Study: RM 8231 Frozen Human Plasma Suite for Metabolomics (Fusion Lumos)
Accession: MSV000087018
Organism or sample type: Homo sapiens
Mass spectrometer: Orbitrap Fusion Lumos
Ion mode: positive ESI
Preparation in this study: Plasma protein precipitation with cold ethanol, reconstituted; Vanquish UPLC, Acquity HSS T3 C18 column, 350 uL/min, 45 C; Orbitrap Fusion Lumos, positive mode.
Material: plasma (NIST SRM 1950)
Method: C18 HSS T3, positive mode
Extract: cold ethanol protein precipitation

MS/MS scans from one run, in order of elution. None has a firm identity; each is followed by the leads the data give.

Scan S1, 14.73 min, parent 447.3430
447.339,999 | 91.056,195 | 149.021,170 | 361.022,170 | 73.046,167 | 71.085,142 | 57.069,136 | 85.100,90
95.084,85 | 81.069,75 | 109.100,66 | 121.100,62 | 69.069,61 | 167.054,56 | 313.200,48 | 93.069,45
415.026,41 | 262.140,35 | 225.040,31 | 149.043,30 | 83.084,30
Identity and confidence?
Composition C26H48NaO4+; not identified further.

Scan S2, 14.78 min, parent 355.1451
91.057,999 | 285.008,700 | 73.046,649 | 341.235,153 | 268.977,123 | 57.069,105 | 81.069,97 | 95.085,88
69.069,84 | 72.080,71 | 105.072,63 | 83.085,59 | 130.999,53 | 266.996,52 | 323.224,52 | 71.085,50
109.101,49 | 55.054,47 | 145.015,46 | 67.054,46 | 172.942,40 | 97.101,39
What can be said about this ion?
Reads as siloxane background ion.

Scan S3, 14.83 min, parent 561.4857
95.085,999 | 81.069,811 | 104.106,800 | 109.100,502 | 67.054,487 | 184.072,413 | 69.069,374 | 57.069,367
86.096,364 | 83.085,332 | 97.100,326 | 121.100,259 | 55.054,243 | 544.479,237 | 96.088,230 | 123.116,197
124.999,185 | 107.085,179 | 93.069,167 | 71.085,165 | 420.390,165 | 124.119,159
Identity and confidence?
Small ions: 123.116 C9H15+, 121.100 C9H13+, 109.100 C8H13+, 107.085 C8H11+, 104.106 C5H14NO+, 97.100 C7H13+, 95.085 C7H11+, 93.069 C7H9+, 86.096 C5H12N+, 83.085 C6H11+, 81.069 C6H9+, 71.085 C5H11+, 69.069 C5H9+, 67.054 C5H7+, 57.069 C4H9+, 55.054 C4H7+.

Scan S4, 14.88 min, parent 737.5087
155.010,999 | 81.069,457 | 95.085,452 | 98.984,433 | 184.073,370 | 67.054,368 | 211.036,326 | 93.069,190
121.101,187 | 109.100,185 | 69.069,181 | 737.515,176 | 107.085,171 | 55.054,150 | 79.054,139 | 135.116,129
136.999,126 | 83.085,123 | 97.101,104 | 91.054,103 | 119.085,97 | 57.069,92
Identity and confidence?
Small ions: 135.116 C10H15+, 121.101 C9H13+, 119.085 C9H11+, 109.100 C8H13+, 107.085 C8H11+, 97.101 C7H13+, 95.085 C7H11+, 93.069 C7H9+, 91.054 C7H7+, 83.085 C6H11+, 81.069 C6H9+, 79.054 C6H7+, 69.069 C5H9+, 67.054 C5H7+, 57.069 C4H9+, 55.054 C4H7+.

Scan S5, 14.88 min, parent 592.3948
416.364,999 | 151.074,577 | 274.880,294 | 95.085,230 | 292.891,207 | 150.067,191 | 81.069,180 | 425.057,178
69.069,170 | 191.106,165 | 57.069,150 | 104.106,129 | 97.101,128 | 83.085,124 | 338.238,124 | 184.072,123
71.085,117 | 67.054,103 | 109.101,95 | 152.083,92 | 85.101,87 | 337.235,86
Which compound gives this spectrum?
Tentative composition C30H59NO8P+.
Annotated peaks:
  57.069 C4H9+
  67.054 C5H7+
  69.069 C5H9+
  71.085 C5H11+
  81.069 C6H9+
  83.085 C6H11+
  85.101 C6H13+
  95.085 C7H11+
  97.101 C7H13+
  109.101 C8H13+
  151.074 C9H11O2+
  184.072 C5H15NO4P+
  191.106 C12H15O2+
  337.235 C20H33O4+

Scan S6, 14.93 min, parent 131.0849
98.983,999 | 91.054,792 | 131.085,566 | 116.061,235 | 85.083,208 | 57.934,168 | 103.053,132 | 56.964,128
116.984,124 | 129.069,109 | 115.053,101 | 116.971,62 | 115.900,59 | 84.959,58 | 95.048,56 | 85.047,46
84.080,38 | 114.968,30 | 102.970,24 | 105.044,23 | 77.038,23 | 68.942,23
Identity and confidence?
Composition C10H11+; not identified further.

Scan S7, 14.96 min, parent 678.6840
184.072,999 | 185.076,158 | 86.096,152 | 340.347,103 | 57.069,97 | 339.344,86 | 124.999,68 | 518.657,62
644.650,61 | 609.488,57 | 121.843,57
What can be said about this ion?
Small ions: 86.096 C5H12N+, 57.069 C4H9+.

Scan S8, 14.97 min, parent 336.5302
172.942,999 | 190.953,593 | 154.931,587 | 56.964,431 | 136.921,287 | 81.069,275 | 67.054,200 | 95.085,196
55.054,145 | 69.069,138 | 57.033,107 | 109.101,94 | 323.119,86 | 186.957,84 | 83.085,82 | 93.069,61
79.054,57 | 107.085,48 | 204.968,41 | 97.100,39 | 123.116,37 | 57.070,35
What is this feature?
Small ions: 109.101 C8H13+, 95.085 C7H11+, 93.069 C7H9+, 83.085 C6H11+, 81.069 C6H9+, 79.054 C6H7+, 69.069 C5H9+, 67.054 C5H7+, 57.033 C3H5O+, 55.054 C4H7+.

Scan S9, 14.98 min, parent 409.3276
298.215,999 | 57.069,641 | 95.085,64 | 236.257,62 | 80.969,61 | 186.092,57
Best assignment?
Small ions: 95.085 C7H11+, 57.069 C4H9+.

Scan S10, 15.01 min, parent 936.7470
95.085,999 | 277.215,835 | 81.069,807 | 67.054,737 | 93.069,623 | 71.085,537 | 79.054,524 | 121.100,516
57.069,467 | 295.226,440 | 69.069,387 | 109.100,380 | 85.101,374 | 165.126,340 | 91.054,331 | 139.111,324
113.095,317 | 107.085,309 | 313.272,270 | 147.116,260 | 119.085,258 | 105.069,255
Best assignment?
Tentative composition C55H102NO10+.
Annotated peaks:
  57.069 C4H9+
  67.054 C5H7+
  69.069 C5H9+
  71.085 C5H11+
  79.054 C6H7+
  81.069 C6H9+
  85.101 C6H13+
  91.054 C7H7+
  93.069 C7H9+
  95.085 C7H11+
  105.069 C8H9+
  107.085 C8H11+
  109.100 C8H13+
  113.095 C7H13O+
  119.085 C9H11+
  121.100 C9H13+
  139.111 C9H15O+
  147.116 C11H15+
  165.126 C11H17O+
  277.215 C18H29O2+
  295.226 C18H31O3+
  313.272 C19H37O3+

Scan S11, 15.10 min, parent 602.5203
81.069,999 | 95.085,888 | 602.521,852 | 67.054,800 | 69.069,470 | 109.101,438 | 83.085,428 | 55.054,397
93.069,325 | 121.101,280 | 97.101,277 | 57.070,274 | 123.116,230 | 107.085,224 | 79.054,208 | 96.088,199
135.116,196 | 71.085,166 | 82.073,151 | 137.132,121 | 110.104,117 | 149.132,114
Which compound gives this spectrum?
Small ions: 149.132 C11H17+, 137.132 C10H17+, 135.116 C10H15+, 123.116 C9H15+, 121.101 C9H13+, 109.101 C8H13+, 107.085 C8H11+, 97.101 C7H13+, 95.085 C7H11+, 93.069 C7H9+, 83.085 C6H11+, 81.069 C6H9+, 79.054 C6H7+, 71.085 C5H11+, 69.069 C5H9+, 67.054 C5H7+, 57.070 C4H9+, 55.054 C4H7+.

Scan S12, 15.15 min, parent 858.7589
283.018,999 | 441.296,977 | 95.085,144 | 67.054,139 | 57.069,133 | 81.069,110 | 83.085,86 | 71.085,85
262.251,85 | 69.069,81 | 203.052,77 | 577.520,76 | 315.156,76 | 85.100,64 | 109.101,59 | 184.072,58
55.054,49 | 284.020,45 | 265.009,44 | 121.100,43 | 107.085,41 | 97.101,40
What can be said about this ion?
Tentative composition C55H101O6+. The selected precursor is its M+1 isotope peak.

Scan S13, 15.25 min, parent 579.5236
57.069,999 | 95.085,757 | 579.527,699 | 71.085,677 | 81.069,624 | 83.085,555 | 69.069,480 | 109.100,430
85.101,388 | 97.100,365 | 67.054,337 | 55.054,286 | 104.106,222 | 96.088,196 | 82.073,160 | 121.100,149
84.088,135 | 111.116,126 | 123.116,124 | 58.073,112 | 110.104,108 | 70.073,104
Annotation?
Candidate ion formulas, none certain: C39H67N2O+ 0.17. Small ions: 123.116 C9H15+, 121.100 C9H13+, 111.116 C8H15+, 109.100 C8H13+, 104.106 C5H14NO+, 97.100 C7H13+, 95.085 C7H11+, 85.101 C6H13+, 83.085 C6H11+, 81.069 C6H9+, 71.085 C5H11+, 69.069 C5H9+, 67.054 C5H7+, 57.069 C4H9+, 55.054 C4H7+.

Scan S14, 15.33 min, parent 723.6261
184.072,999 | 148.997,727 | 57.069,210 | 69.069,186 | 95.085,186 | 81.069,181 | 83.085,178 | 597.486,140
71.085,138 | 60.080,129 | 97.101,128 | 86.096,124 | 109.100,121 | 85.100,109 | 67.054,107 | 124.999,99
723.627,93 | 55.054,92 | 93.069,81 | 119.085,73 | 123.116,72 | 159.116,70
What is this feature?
Small ions: 159.116 C12H15+, 123.116 C9H15+, 119.085 C9H11+, 109.100 C8H13+, 97.101 C7H13+, 95.085 C7H11+, 93.069 C7H9+, 86.096 C5H12N+, 85.100 C6H13+, 83.085 C6H11+, 81.069 C6H9+, 71.085 C5H11+, 69.069 C5H9+, 67.054 C5H7+, 60.080 C3H10N+, 57.069 C4H9+, 55.054 C4H7+.

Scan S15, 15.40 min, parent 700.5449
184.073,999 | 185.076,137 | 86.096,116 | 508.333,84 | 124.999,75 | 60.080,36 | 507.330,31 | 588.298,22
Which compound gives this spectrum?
Likely the lipid SM 34:3;O2 (C39H75N2O6P, [M+H]+). The selected precursor is its M+1 isotope peak.

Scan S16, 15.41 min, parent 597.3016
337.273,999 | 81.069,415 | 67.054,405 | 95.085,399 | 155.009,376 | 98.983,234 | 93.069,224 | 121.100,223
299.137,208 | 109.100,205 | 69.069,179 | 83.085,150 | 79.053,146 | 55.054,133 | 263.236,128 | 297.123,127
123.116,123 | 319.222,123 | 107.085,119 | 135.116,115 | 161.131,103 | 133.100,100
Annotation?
Likely the lipid LPI 18:2 (C27H49O12P, [M+H]+).
Annotated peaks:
  55.054 C4H7+
  67.054 C5H7+
  69.069 C5H9+
  79.053 C6H7+
  81.069 C6H9+
  83.085 C6H11+
  93.069 C7H9+
  95.085 C7H11+
  98.983 H4O4P+
  107.085 C8H11+
  109.100 C8H13+
  121.100 C9H13+
  123.116 C9H15+
  133.100 C10H13+
  135.116 C10H15+
  155.009 C3H8O5P+
  161.131 C12H17+
  263.236 C18H31O+
  297.123 C15H22O4P+
  337.273 C21H37O3+

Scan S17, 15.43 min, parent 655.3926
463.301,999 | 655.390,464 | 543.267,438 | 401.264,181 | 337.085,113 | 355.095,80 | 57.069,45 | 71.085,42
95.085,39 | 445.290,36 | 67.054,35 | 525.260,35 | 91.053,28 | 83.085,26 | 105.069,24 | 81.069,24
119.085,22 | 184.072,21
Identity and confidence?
Ion C33H61NaO9P+, likely [M+Na]+ of C33H61O9P; structure open. This ion alone may not settle the call.
Annotated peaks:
  57.069 C4H9+
  71.085 C5H11+
  543.267 C25H45NaO9P+
  655.390 C33H61NaO9P+ precursor

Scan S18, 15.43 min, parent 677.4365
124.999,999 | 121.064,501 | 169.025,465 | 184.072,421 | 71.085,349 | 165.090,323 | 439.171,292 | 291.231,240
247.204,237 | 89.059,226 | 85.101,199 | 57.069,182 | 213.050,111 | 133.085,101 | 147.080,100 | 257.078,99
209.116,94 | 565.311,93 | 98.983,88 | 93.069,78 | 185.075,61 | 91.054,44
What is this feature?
Candidate ion formulas, none certain: C35H66O10P+ 0.46. Small ions: 165.090 C10H13O2+, 133.085 C6H13O3+, 121.064 C8H9O+, 93.069 C7H9+, 89.059 C4H9O2+, 85.101 C6H13+, 71.085 C5H11+, 57.069 C4H9+.

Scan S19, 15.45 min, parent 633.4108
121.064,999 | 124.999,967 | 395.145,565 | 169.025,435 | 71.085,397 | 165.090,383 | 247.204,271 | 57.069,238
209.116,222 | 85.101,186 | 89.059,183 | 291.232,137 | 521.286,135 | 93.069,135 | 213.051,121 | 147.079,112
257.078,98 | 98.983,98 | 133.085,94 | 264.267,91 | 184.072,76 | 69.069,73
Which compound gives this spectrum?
Ion C33H62O9P+, likely [M+H]+ of C33H61O9P; structure open.
Annotated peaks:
  57.069 C4H9+
  69.069 C5H9+
  71.085 C5H11+
  85.101 C6H13+
  93.069 C7H9+
  98.983 H4O4P+
  121.064 C8H9O+
  124.999 C2H6O4P+
  147.079 C10H11O+
  165.090 C10H13O2+
  169.025 C4H10O5P+
  209.116 C12H17O3+
  213.051 C6H14O6P+
  247.204 C17H27O+
  521.286 C25H46O9P+

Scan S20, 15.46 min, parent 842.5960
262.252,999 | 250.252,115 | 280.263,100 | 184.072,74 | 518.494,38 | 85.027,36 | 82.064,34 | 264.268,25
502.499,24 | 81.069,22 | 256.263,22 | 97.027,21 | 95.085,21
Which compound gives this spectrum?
Tentatively the lipid Hex2Cer 34:2;O2 (C46H85NO13, [M+H-H2O]+).
Annotated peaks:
  250.252 C17H32N+
  262.252 C18H32N+

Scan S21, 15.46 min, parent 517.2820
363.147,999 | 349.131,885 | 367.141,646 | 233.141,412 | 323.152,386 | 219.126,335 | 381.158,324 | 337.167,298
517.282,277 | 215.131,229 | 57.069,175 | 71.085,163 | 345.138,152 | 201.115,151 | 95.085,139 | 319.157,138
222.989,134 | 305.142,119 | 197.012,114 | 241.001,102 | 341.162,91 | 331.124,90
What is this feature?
Candidate ion formulas, none certain: C27H41N4O4S+ 0.19. Small ions: 95.085 C7H11+, 71.085 C5H11+, 57.069 C4H9+.

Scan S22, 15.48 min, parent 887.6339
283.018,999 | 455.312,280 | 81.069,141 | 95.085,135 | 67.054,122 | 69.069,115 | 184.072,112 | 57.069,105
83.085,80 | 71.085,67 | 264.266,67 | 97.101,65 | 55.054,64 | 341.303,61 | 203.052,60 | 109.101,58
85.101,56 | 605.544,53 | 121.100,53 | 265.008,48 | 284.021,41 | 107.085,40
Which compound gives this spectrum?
Composition C54H88NaO8+; not identified further. Likely class: Benzene and substituted derivatives. This ion alone may not settle the call.
Annotated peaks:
  55.054 C4H7+
  57.069 C4H9+
  67.054 C5H7+
  69.069 C5H9+
  71.085 C5H11+
  81.069 C6H9+
  83.085 C6H11+
  85.101 C6H13+
  95.085 C7H11+
  97.101 C7H13+
  107.085 C8H11+
  109.101 C8H13+
  121.100 C9H13+
  184.072 C9H12O4+•
  203.052 C6H12NaO6+
  341.303 C21H41O3+
  455.312 C29H43O4+
